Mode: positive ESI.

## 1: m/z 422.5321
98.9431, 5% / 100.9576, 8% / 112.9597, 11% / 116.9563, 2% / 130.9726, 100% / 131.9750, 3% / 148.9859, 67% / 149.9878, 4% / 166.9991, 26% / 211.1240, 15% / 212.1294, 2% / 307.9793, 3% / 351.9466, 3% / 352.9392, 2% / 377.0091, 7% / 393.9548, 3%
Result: Likely inorganic or metal-containing ion. Confidence 0.80. Observed at 8 s.

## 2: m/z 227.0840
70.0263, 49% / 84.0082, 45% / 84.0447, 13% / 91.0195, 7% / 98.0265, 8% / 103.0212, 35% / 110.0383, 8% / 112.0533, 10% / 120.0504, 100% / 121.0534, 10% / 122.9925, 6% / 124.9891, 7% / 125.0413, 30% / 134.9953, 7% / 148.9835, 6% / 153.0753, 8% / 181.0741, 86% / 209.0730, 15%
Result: Mass differences fit H2O to 209.0730. Low-mass fragments fit 84.0447 C4H6NO+, 84.0082 C3H2NO2+. Formula: undetermined. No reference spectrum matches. Observed at 38 s.

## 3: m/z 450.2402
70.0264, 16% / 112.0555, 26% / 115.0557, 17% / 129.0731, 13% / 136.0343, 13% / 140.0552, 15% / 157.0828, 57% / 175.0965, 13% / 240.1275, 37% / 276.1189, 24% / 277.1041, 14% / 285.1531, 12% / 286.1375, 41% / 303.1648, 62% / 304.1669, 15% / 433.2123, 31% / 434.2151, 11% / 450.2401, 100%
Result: Mass differences fit NH3 to 433.2123. Formula: undetermined. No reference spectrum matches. Observed at 33 s.

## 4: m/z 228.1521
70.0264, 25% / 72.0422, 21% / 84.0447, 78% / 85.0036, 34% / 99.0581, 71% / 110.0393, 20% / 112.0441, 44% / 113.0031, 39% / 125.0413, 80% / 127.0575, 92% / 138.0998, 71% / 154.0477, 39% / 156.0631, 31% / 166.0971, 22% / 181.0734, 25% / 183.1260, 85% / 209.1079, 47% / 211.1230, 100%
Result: Formula: undetermined. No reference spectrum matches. Observed at 25 s.

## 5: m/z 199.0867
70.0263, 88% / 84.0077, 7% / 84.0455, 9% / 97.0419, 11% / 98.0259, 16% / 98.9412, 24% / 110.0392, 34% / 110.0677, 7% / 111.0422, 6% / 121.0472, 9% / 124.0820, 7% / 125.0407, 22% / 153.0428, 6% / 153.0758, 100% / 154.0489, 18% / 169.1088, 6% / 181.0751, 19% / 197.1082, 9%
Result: Mass differences fit H2O to 181.0751. Formula: undetermined. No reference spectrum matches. Observed at 28 s.

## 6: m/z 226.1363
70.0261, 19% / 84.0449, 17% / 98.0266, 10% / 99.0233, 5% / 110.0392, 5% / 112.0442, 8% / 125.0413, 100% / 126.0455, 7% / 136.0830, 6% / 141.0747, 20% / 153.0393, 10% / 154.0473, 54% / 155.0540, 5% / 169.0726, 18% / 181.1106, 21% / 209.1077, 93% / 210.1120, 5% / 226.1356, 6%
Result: C14H16N3+; most likely C14H15N3 as [M+H]+. No structure assigned. Some main peaks are unassigned, so the spectrum may be mixed. Observed at 19 s.

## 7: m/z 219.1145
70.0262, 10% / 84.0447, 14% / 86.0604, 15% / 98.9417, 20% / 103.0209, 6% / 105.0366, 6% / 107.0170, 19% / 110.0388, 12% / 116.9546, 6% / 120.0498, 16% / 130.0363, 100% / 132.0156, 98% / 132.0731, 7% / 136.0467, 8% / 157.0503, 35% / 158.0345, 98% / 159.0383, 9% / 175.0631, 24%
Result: Low-mass fragments fit 86.0604 C4H8NO+, 84.0447 C4H6NO+. Formula: undetermined. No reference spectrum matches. Observed at 36 s.

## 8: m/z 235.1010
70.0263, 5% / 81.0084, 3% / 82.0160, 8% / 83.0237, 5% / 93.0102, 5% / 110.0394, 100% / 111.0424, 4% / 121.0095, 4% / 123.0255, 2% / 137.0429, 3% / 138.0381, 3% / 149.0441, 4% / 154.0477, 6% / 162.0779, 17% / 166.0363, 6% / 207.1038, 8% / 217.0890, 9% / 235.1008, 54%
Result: Formula: undetermined. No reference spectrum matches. Observed at 16 s.

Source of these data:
Source given for the study: Skin microbe isolates
Acquired on: impact HD
Medium: TSB
Extract: SPE HLB, 100% MeOH elution
Material: culture extract of skin isolate
Setting: human skin isolate
Title: Human Skin Microbiome Isolates
MassIVE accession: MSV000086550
